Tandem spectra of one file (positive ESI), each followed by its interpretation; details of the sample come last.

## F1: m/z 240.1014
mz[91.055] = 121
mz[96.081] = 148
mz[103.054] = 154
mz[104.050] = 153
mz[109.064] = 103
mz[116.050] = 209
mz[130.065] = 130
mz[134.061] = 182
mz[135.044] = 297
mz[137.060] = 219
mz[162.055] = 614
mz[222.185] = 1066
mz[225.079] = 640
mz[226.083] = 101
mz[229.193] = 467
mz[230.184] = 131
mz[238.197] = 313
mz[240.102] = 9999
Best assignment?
Neutral losses: C6H6 to 162.055. Small ions: 130.065 C9H8N+, 116.050 C8H6N+, 104.050 C7H6N+, 103.054 C8H7+, 96.081 C6H10N+, 91.055 C7H7+. Elutes at 2.0 min.

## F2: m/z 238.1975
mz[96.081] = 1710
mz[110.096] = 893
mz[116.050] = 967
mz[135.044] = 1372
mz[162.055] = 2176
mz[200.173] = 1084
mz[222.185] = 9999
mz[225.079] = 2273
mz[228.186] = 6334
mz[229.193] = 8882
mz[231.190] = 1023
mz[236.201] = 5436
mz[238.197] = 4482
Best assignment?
Unknown. Elutes at 2.4 min.

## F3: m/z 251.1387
mz[120.081] = 9950 = C8H10N+ (C5H9NO3 lost)
mz[121.065] = 719 = C8H9O+ (C5H10N2O2 lost)
mz[121.084] = 1180
mz[180.102] = 9999 = C10H14NO2+ (C3H5NO lost)
mz[181.105] = 1092
mz[235.192] = 795
mz[237.191] = 2102
mz[243.191] = 4384
mz[244.198] = 2090
mz[251.139] = 1015 = precursor
Identity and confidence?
Ion C13H19N2O3+, likely [M+H]+ of C13H18N2O3; structure open. (p = 0.86). Elutes at 3.3 min.
Structure candidates for C13H18N2O3 [M+H]+, most likely first: 39% COC(=O)C(Cc1ccccc1)NC(=O)C(C)N; 61% something else

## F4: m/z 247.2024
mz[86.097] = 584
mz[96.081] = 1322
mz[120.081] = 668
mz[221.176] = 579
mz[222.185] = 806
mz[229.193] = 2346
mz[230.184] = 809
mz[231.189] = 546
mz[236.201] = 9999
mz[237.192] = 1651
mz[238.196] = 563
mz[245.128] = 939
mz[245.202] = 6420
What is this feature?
Neutral losses: H2O to 229.193. Small ions: 86.097 C5H12N+. Elutes at 3.4 min.

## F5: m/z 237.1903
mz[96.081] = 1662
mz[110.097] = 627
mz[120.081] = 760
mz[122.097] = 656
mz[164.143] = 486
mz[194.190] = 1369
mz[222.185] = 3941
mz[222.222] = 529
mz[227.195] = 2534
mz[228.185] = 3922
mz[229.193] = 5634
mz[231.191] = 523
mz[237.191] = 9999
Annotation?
Unknown. Elutes at 3.4 min.

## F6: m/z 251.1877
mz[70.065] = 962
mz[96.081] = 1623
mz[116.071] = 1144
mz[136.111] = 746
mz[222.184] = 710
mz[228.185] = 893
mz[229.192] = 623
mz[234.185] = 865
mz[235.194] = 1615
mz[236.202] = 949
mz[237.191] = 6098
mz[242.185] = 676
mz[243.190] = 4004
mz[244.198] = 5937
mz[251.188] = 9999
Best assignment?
Small ions: 96.081 C6H10N+, 70.065 C4H8N+. Commonly read as 70.065 (proline immonium), though other structures fit. Elutes at 3.9 min.

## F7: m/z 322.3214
mz[70.065] = 209 = C4H8N+
mz[84.081] = 163 = C5H10N+
mz[95.086] = 148 = C7H11+
mz[98.097] = 3017 = C6H12N+
mz[99.100] = 181
mz[115.123] = 1719 = C6H15N2+
mz[121.101] = 134 = C9H13+
mz[208.206] = 209 = C14H26N+ (C6H14N2 lost)
mz[220.206] = 2495 = C15H26N+ (C5H14N2 lost)
mz[221.209] = 455
mz[248.237] = 2502 = C17H30N+ (C3H10N2 lost)
mz[249.241] = 456
mz[322.322] = 9999 = precursor
What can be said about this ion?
Tentatively NCCCNCCCN1CCCCC=CCCC=CCCCC1 (C20H39N3, [M+H]+). (p = 0.60). Elutes at 3.9 min.
Structure candidates for C20H39N3 [M+H]+, most likely first: 60% NCCCNCCCN1CCCCC=CCCC=CCCCC1; 40% something else

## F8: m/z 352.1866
mz[72.081] = 1424 = C4H10N+
mz[119.049] = 729 = C8H7O+
mz[129.102] = 3681 = C6H13N2O+
mz[136.076] = 5341 = C8H10NO+
mz[137.059] = 1877 = C8H9O2+
mz[137.079] = 434
mz[147.044] = 581 = C9H7O2+
mz[157.097] = 1516 = C7H13N2O2+ (C10H13NO3 lost)
mz[179.070] = 2064 = C10H11O3+ (C7H15N3O2 lost)
mz[196.097] = 9999 = C10H14NO3+ (C7H12N2O2 lost)
mz[197.101] = 947
What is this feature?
Ion formula probably C17H26N3O5+. (p = 0.78). Elutes at 4.0 min.

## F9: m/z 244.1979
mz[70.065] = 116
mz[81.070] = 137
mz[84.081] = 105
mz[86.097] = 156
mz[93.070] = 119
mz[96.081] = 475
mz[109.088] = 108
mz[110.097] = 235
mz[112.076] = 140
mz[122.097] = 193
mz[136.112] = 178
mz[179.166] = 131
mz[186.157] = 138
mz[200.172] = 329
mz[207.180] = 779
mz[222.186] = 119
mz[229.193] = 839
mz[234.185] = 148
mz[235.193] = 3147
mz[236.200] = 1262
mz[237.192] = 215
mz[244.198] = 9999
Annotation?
Not annotated. Elutes at 4.1 min.

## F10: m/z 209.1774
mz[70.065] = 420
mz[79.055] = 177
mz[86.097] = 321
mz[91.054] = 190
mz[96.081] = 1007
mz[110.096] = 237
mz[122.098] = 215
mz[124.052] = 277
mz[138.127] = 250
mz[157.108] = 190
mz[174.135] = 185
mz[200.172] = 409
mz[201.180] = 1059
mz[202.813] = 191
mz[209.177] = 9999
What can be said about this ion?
Small ions: 138.127 C9H16N+, 122.098 C8H12N+, 110.096 C7H12N+, 96.081 C6H10N+, 86.097 C5H12N+, 70.065 C4H8N+. Commonly read as 86.097 (leucine or isoleucine immonium), 70.065 (proline immonium), though other structures fit. Elutes at 4.2 min.

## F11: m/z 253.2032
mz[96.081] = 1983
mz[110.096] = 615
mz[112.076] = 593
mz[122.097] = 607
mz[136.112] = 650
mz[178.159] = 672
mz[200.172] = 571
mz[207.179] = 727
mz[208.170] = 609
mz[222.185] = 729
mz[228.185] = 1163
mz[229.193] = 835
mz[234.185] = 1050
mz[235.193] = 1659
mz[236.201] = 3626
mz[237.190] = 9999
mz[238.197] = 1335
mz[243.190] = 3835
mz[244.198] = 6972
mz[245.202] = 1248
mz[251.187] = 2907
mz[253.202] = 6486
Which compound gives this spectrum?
Neutral losses: H2O to 235.193. Small ions: 136.112 C9H14N+, 122.097 C8H12N+, 110.096 C7H12N+, 96.081 C6H10N+. Elutes at 4.2 min.

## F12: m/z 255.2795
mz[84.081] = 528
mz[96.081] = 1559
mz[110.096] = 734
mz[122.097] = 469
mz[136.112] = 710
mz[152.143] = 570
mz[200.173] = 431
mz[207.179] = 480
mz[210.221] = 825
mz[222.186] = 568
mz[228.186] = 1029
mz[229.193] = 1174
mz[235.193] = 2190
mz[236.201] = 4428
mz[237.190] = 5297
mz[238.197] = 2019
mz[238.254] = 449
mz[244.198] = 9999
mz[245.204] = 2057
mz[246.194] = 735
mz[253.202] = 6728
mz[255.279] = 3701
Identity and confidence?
Small ions: 84.081 C5H10N+. Elutes at 4.2 min.

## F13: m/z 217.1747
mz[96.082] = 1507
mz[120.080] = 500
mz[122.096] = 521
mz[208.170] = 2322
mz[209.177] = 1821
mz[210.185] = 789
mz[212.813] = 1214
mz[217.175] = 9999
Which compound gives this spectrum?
Unassigned. Elutes at 4.2 min.

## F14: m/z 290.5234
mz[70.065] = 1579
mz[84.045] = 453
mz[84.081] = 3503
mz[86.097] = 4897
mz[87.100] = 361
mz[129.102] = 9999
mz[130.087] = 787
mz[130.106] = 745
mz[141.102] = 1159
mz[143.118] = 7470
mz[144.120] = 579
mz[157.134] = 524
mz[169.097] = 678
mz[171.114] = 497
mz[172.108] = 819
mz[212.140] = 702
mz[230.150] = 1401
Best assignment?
Small ions: 86.097 C5H12N+, 84.081 C5H10N+, 70.065 C4H8N+. Commonly read as 86.097 (leucine or isoleucine immonium), 84.081 (lysine or pipecolate immonium), 70.065 (proline immonium), though other structures fit. Elutes at 4.3 min.

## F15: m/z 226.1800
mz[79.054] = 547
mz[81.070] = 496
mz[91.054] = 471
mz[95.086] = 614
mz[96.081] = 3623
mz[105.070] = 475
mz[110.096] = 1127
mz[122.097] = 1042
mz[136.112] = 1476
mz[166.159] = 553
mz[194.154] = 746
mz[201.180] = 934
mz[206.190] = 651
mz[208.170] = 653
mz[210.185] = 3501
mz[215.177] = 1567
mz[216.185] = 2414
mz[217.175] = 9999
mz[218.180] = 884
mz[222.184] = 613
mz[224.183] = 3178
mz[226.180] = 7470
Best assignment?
Ion formula probably C13H24NO2+. Elutes at 4.3 min.

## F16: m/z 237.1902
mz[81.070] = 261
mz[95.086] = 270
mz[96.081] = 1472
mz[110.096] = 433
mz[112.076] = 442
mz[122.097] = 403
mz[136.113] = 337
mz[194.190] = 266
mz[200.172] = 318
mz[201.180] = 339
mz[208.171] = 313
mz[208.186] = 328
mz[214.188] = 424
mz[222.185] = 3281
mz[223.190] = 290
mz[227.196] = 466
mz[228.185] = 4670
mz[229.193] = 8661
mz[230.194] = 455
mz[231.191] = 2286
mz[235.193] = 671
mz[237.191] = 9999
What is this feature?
Unassigned. Elutes at 4.4 min.

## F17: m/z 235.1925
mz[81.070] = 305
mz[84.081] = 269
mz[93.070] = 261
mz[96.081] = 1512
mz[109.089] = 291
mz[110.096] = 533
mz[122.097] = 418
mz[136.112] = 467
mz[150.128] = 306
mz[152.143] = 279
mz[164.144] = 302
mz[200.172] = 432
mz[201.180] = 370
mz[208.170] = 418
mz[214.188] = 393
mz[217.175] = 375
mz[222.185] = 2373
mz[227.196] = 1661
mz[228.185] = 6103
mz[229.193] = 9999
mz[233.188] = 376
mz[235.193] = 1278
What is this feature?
Small ions: 110.096 C7H12N+, 96.081 C6H10N+. Elutes at 4.4 min.

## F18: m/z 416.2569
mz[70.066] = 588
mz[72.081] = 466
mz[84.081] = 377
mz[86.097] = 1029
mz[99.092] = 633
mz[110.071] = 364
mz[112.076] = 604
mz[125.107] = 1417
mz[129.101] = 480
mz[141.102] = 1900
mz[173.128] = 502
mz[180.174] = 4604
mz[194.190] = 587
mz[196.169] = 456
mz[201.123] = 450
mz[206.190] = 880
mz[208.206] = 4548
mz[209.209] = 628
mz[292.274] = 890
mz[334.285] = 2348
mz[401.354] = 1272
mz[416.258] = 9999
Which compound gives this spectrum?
Small ions: 125.107 C7H13N2+, 99.092 C5H11N2+, 86.097 C5H12N+, 84.081 C5H10N+, 72.081 C4H10N+, 70.066 C4H8N+. Commonly read as 86.097 (leucine or isoleucine immonium), though other structures fit. Elutes at 4.4 min.

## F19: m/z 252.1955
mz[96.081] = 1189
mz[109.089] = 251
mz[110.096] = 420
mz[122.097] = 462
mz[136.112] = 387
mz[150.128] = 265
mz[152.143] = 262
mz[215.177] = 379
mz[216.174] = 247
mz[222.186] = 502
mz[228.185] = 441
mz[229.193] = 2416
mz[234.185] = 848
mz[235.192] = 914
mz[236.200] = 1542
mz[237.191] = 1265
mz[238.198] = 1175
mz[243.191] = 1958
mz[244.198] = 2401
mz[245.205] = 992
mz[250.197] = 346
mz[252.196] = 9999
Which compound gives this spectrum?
Ion formula probably C15H26NO2+. Elutes at 4.5 min.

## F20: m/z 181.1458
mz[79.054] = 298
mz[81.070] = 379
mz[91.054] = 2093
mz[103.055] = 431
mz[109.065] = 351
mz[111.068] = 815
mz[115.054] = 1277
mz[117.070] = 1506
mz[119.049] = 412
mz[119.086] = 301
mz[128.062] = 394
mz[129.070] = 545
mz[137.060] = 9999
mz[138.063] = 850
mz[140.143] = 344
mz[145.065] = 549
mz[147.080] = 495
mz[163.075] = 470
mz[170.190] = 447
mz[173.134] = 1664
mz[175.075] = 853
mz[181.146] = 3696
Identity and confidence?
Unknown. Elutes at 4.5 min.

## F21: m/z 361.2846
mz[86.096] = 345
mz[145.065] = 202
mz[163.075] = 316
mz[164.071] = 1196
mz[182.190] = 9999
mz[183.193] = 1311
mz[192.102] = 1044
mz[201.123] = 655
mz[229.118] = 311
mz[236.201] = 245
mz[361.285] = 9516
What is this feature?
Ranked ion formulas (unconfirmed): C22H37N2O2+ (73% of fragment height). Top candidate: [M+H]+ of C22H36N2O2. Assuming C22H37N2O2+: assigned ions: 192.102 C11H14NO2+, 182.190 C12H24N+, 164.071 C9H10NO2+. Elutes at 4.6 min.

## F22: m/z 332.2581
mz[70.065] = 616 = C4H8N+
mz[84.081] = 477 = C5H10N+
mz[86.097] = 2175 = C5H12N+
mz[120.081] = 543 = C8H10N+
mz[129.102] = 485
mz[137.060] = 4057 = C8H9O2+ (C13H25N lost)
mz[182.190] = 3169 = C12H24N+ (C9H10O2 lost)
mz[183.195] = 413
mz[196.206] = 975 = C13H26N+ (C8H8O2 lost)
mz[199.180] = 1125
mz[227.176] = 863
mz[229.193] = 1017
mz[236.200] = 604 = C15H26NO+ (C6H8O lost)
mz[332.258] = 9999 = precursor
Annotation?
Ion formula probably C21H34NO2+. (p = 0.75). Elutes at 4.6 min.

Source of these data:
Source: Xestospongia (sponge)
Preparation in this study: Freeze-dried sponge tissue extracted in dichloromethane-methanol 1:1, resuspended in methanol; C18 reversed-phase UPLC, Bruker ImpactII Qq-TOF, positive ESI, data-dependent MS/MS.
Method: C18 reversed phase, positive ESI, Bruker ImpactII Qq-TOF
Material: frozen sponge tissue
Extract: dichloromethane-methanol (1:1)
Setting: Solomon Islands
Dataset: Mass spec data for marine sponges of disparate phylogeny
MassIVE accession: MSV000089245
